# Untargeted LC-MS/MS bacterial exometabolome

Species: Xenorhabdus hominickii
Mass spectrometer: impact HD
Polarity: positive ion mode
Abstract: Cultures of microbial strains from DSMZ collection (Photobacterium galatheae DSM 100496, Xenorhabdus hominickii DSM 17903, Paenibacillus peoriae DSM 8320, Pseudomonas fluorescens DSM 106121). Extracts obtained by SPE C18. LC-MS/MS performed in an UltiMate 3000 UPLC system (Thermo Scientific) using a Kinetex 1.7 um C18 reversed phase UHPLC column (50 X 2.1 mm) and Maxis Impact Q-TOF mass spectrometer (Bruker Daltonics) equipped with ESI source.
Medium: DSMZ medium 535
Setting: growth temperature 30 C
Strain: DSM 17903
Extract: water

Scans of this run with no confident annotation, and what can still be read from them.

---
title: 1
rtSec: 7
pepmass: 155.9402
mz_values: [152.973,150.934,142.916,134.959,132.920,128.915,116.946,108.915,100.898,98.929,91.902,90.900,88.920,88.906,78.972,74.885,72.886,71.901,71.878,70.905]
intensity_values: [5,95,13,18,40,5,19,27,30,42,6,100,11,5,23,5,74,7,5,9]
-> Reads as inorganic or metal-containing ion.

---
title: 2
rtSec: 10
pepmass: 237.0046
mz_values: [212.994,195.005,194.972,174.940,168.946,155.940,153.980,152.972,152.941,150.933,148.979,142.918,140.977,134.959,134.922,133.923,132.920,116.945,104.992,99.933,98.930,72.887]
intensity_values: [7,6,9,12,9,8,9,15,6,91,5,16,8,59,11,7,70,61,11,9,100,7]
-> Reads as inorganic or metal-containing ion.

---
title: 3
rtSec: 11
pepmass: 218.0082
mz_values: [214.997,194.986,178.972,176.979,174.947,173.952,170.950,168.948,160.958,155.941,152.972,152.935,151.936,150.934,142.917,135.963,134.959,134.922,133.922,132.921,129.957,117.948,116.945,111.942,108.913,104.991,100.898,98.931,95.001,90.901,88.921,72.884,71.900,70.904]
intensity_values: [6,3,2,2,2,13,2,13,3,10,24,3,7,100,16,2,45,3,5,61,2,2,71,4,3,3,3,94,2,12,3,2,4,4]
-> Reads as inorganic or metal-containing ion.

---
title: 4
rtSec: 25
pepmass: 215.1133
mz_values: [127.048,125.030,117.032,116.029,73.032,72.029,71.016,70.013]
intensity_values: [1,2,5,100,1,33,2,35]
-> Reads as inorganic or metal-containing ion. A better scan would help confirm this.

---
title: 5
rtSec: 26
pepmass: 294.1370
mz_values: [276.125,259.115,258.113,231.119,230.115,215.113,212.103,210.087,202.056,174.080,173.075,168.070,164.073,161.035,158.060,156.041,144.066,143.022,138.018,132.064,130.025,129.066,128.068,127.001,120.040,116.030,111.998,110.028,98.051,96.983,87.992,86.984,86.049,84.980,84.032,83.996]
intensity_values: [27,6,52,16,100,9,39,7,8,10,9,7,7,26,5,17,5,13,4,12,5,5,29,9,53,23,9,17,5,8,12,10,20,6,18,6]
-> Precursor loses H2O to 276.125. Fragments with one fitting formula: 144.066 C6H10NO3+.

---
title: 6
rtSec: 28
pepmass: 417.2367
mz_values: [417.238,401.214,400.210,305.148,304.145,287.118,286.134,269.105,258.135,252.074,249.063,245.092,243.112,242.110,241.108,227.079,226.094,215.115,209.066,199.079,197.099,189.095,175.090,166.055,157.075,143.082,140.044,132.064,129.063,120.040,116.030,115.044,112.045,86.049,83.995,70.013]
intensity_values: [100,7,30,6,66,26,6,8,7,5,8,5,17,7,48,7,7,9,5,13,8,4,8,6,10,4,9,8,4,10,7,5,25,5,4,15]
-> Precursor loses NH3 to 400.210. Fragments with one fitting formula: 140.044 C5H6N3O2+.

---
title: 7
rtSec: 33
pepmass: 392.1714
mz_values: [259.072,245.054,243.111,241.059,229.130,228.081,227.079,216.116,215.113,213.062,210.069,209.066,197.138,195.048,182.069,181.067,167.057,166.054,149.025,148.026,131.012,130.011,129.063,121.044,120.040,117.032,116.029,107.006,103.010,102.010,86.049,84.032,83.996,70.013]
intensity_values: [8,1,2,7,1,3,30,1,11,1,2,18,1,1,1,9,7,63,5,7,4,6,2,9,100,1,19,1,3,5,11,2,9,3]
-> Best ion formula, uncertain: C20H26NO7+. Much of the strong signal is not assigned to this ion.

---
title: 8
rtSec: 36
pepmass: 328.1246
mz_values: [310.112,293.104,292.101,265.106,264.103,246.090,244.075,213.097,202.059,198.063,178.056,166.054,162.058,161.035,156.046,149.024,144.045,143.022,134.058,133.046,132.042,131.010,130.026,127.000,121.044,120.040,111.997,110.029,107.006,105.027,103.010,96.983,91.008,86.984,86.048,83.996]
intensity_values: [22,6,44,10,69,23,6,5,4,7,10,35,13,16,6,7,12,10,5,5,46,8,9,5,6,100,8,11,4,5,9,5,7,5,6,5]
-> Precursor loses H2O to 310.112, 2 H2O to 292.101.

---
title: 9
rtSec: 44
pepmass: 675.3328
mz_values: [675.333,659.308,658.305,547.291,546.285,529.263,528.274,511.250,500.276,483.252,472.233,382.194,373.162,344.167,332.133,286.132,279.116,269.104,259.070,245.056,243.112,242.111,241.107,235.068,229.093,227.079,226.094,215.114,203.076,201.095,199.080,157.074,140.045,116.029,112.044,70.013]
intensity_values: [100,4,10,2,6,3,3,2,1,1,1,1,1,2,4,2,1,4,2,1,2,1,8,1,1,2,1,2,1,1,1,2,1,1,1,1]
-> Precursor loses NH3 to 658.305, C5H7NO3 to 546.285. Formula candidates: C38H47N2O9+ 0.19.

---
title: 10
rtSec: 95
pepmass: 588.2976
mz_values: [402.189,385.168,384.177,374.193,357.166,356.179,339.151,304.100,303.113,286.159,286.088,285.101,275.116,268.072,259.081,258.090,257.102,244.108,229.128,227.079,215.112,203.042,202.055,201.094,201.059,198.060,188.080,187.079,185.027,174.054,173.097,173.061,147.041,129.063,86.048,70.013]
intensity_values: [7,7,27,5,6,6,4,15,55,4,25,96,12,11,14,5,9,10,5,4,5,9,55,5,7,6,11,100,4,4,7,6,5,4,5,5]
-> Formula candidates: C30H47NNaO7S+ 0.09.

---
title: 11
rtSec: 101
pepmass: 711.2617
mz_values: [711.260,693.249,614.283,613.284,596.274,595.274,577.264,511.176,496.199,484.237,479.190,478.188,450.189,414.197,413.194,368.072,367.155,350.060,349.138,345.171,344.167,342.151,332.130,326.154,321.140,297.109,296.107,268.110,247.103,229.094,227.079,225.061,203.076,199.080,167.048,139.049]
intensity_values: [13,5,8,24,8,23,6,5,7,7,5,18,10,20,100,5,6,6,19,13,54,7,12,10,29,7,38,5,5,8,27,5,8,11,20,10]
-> Precursor loses H3PO4 to 613.284. Formula candidates: C36H43N2O11S+ 0.14.

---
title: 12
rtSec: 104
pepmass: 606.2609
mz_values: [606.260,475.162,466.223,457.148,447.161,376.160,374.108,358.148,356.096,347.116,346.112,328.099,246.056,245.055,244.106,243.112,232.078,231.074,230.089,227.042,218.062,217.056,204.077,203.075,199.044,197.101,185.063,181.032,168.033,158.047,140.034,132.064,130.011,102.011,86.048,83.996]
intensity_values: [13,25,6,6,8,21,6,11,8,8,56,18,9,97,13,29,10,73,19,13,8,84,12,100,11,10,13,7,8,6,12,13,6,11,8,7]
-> Unassigned.

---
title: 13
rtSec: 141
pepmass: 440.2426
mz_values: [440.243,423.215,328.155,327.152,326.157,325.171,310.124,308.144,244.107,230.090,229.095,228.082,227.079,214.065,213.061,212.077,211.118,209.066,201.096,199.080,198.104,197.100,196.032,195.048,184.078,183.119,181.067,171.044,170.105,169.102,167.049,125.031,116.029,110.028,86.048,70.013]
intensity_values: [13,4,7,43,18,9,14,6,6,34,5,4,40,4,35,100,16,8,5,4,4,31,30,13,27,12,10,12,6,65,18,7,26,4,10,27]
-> Fragments with one fitting formula: 169.102 C13H13+. Formula candidates: C18H38N3O7S+ 0.21.

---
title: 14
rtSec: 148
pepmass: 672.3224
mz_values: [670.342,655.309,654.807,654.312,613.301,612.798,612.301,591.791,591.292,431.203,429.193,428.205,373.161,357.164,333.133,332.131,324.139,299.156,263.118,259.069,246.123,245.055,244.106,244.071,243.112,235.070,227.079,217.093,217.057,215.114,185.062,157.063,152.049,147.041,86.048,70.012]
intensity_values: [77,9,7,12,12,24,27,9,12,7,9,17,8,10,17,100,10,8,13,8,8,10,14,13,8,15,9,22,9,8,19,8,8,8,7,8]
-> Precursor loses H2O to 654.312, C2H4O2 to 612.301.

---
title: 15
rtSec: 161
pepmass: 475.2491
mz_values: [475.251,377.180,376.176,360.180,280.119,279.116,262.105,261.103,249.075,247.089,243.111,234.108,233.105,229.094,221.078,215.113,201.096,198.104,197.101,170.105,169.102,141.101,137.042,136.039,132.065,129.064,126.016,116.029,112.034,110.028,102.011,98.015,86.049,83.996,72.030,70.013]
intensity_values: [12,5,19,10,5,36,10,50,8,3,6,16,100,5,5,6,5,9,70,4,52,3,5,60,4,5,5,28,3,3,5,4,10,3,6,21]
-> Fragments with one fitting formula: 169.102 C13H13+. Formula candidates: C22H39N2O7S+ 0.10.
